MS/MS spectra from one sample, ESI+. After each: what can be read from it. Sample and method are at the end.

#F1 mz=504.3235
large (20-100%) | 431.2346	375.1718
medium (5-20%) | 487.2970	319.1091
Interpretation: Ion formula probably C29H47NO4P+. (p = 0.59). Observed at 5.9 min.
Candidates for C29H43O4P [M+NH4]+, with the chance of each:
CC(C)(C)c1cc2c(c(C(C)(C)C)c1)OP(=O)(O)Oc1c(cc(C(C)(C)C)cc1C(C)(C)C)C2, p=0.47
something else, p=0.53
Peak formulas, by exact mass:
487.2970: C29H44O4P+ (loss of NH3)
431.2346: C25H36O4P+ (loss of C4H11N)
375.1718: C21H28O4P+
319.1091: C17H20O4P+

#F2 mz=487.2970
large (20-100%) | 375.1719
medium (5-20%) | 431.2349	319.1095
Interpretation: Tentatively CC(C)(C)c1cc2c(c(C(C)(C)C)c1)OP(=O)(O)Oc1c(cc(C(C)(C)C)cc1C(C)(C)C)C2 (C29H43O4P, [M+H]+). Class: Organic phosphoric acids and derivatives. (p = 0.54). Observed at 5.9 min.
Candidates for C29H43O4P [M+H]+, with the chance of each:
CC(C)(C)c1cc2c(c(C(C)(C)C)c1)OP(=O)(O)Oc1c(cc(C(C)(C)C)cc1C(C)(C)C)C2, p=0.54
CC(C)(C)c1ccc2c(C(C)(C)C)c1Cc1c(C(C)(C)C)ccc(c1C(C)(C)C)OP(=O)(O)O2, p=0.04
COP1(=O)Oc2c(cc(C(C)(C)C)cc2C(C)(C)C)-c2cc(C(C)(C)C)cc(C(C)(C)C)c2O1, p=0.04
CC(C)(C)c1cc2c(c(C(C)(C)C)c1)Cc1c(cc(C(C)(C)C)cc1C(C)(C)C)OP(=O)(O)O2, p=0.04
something else, p=0.34
Peak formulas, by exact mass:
431.2349: C25H36O4P+ (loss of C4H8)
375.1719: C21H28O4P+
319.1095: C17H20O4P+

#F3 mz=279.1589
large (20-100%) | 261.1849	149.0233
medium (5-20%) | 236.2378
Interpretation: Likely formula C16H22O4 ([M+H]+, ion C16H23O4+). This scan alone may not settle the call. (p = 0.92). Observed at 5.9 min.
Candidates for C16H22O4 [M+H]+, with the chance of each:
Dibutyl phthalate, CCCCOC(=O)c1ccccc1C(=O)OCCCC, p=0.30
Diisobutyl phthalate, CC(C)COC(=O)c1ccccc1C(=O)OCC(C)C, p=0.06
MEHP, CCCCC(CC)COC(=O)c1ccccc1C(=O)O, p=0.05
Octyl hydrogen phthalate, CCCCCCCCOC(=O)c1ccccc1C(=O)O, p=0.05
something else, p=0.54
Peak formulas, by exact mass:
149.0233: C8H5O3+

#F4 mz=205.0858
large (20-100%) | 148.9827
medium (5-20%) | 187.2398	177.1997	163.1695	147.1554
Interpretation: Ion formula probably C12H13O3+. This scan alone may not settle the call. Much of the strong signal is not assigned to this ion. Observed at 6.0 min.

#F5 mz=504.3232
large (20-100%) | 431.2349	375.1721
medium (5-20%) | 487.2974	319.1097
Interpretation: Ion formula probably C29H47NO4P+. (p = 0.59). Observed at 6.1 min.
Candidates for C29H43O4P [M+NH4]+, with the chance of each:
CC(C)(C)c1cc2c(c(C(C)(C)C)c1)OP(=O)(O)Oc1c(cc(C(C)(C)C)cc1C(C)(C)C)C2, p=0.47
something else, p=0.53
Peak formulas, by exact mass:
487.2974: C29H44O4P+ (loss of NH3)
431.2349: C25H36O4P+ (loss of C4H11N)
375.1721: C21H28O4P+
319.1097: C17H20O4P+

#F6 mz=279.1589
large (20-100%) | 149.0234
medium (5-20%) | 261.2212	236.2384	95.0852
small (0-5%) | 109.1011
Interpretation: [M+H]+ of C16H22O4; a weak lead is Dibutyl phthalate, CCCCOC(=O)c1ccccc1C(=O)OCCCC or something close to it. (p = 0.51). Observed at 6.1 min.
Candidates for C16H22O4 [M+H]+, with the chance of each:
Dibutyl phthalate, CCCCOC(=O)c1ccccc1C(=O)OCCCC, p=0.51
Diisobutyl phthalate, CC(C)COC(=O)c1ccccc1C(=O)OCC(C)C, p=0.07
MEHP, CCCCC(CC)COC(=O)c1ccccc1C(=O)O, p=0.05
something else, p=0.37
Peak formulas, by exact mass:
149.0234: C8H5O3+
109.1011: C8H13+
95.0852: C7H11+

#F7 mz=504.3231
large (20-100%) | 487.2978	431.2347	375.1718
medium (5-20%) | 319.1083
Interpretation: Ion formula probably C29H47NO4P+. (p = 0.59). Observed at 6.2 min.
Candidates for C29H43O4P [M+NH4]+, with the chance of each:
CC(C)(C)c1cc2c(c(C(C)(C)C)c1)OP(=O)(O)Oc1c(cc(C(C)(C)C)cc1C(C)(C)C)C2, p=0.47
something else, p=0.53
Peak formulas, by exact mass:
487.2978: C29H44O4P+ (loss of NH3)
431.2347: C25H36O4P+ (loss of C4H11N)
375.1718: C21H28O4P+
319.1083: C17H20O4P+

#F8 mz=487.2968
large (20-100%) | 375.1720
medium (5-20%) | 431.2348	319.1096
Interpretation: Tentatively CC(C)(C)c1cc2c(c(C(C)(C)C)c1)OP(=O)(O)Oc1c(cc(C(C)(C)C)cc1C(C)(C)C)C2 (C29H43O4P, [M+H]+). (p = 0.54). Observed at 6.2 min.
Candidates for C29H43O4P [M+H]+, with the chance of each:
CC(C)(C)c1cc2c(c(C(C)(C)C)c1)OP(=O)(O)Oc1c(cc(C(C)(C)C)cc1C(C)(C)C)C2, p=0.54
CC(C)(C)c1ccc2c(C(C)(C)C)c1Cc1c(C(C)(C)C)ccc(c1C(C)(C)C)OP(=O)(O)O2, p=0.04
COP1(=O)Oc2c(cc(C(C)(C)C)cc2C(C)(C)C)-c2cc(C(C)(C)C)cc(C(C)(C)C)c2O1, p=0.04
CC(C)(C)c1cc2c(c(C(C)(C)C)c1)Cc1c(cc(C(C)(C)C)cc1C(C)(C)C)OP(=O)(O)O2, p=0.04
something else, p=0.34
Peak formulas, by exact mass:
431.2348: C25H36O4P+ (loss of C4H8)
375.1720: C21H28O4P+
319.1096: C17H20O4P+

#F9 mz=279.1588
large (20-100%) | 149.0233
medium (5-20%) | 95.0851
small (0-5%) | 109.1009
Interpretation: [M+H]+ of C16H22O4; a weak lead is Dibutyl phthalate, CCCCOC(=O)c1ccccc1C(=O)OCCCC or something close to it. (p = 0.51). Observed at 6.4 min.
Candidates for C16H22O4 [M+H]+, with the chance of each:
Dibutyl phthalate, CCCCOC(=O)c1ccccc1C(=O)OCCCC, p=0.51
Diisobutyl phthalate, CC(C)COC(=O)c1ccccc1C(=O)OCC(C)C, p=0.07
MEHP, CCCCC(CC)COC(=O)c1ccccc1C(=O)O, p=0.05
something else, p=0.37
Peak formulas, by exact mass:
149.0233: C8H5O3+
109.1009: C8H13+
95.0851: C7H11+

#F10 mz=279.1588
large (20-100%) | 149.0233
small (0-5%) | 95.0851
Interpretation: [M+H]+ of C16H22O4; a weak lead is Dibutyl phthalate, CCCCOC(=O)c1ccccc1C(=O)OCCCC or something close to it. Class: Benzene and substituted derivatives. (p = 0.52). Observed at 6.6 min.
Candidates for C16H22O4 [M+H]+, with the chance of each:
Dibutyl phthalate, CCCCOC(=O)c1ccccc1C(=O)OCCCC, p=0.52
Diisobutyl phthalate, CC(C)COC(=O)c1ccccc1C(=O)OCC(C)C, p=0.07
MEHP, CCCCC(CC)COC(=O)c1ccccc1C(=O)O, p=0.05
something else, p=0.36
Peak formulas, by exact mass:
149.0233: C8H5O3+
95.0851: C7H11+

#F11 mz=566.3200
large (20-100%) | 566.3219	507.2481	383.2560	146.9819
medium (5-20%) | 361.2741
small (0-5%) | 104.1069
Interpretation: Probably LPC 20:4, C28H50NO7P, as [M+Na]+. (p = 0.85). Observed at 6.6 min.
Peak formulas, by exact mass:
566.3219: C28H50NNaO7P+ (precursor)
507.2481: C25H41NaO7P+ (loss of C3H9N)
361.2741: C23H37O3+
146.9819: C2H5NaO4P+
104.1069: C5H14NO+

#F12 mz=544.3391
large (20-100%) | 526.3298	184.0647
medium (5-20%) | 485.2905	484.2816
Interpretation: Probably LPC 20:4, C28H50NO7P, as [M+H]+. (p = 0.70). Observed at 6.7 min.
Peak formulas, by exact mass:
526.3298: C28H49NO6P+ (loss of H2O)
484.2816: C25H43NO6P+ (loss of C3H8O)

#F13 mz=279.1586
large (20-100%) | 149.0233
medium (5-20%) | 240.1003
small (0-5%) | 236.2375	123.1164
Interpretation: [M+H]+ of C16H22O4; a weak lead is Dibutyl phthalate, CCCCOC(=O)c1ccccc1C(=O)OCCCC or something close to it. Class: Benzene and substituted derivatives. (p = 0.51). Observed at 6.7 min.
Candidates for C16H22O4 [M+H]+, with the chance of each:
Dibutyl phthalate, CCCCOC(=O)c1ccccc1C(=O)OCCCC, p=0.51
Diisobutyl phthalate, CC(C)COC(=O)c1ccccc1C(=O)OCC(C)C, p=0.07
MEHP, CCCCC(CC)COC(=O)c1ccccc1C(=O)O, p=0.05
something else, p=0.37
Peak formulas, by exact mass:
149.0233: C8H5O3+
123.1164: C9H15+

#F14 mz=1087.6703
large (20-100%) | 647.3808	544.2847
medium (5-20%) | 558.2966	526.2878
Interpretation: Composition C56H101N2O14P2+; not identified further. This scan alone may not settle the call. Much of the strong signal is not assigned to this ion. Observed at 6.8 min.

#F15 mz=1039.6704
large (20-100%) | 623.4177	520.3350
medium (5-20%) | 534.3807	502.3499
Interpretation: Ion formula probably C52H101N2O14P2+. This scan alone may not settle the call. Much of the strong signal is not assigned to this ion. Observed at 6.9 min.

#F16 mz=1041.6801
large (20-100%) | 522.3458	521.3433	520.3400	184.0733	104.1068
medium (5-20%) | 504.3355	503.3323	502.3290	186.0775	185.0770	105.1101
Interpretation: Ion formula probably C52H101N2O14P2+. The selected precursor is its M+2 isotope peak. (p = 0.69). Observed at 6.9 min.

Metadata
Instrument: LTQ Velos ETD
Study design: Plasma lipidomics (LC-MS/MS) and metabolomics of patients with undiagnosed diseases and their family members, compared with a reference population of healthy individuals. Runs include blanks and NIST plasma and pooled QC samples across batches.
Run type: pooled QC
Method: LC-MS/MS lipidomics, positive mode
Project: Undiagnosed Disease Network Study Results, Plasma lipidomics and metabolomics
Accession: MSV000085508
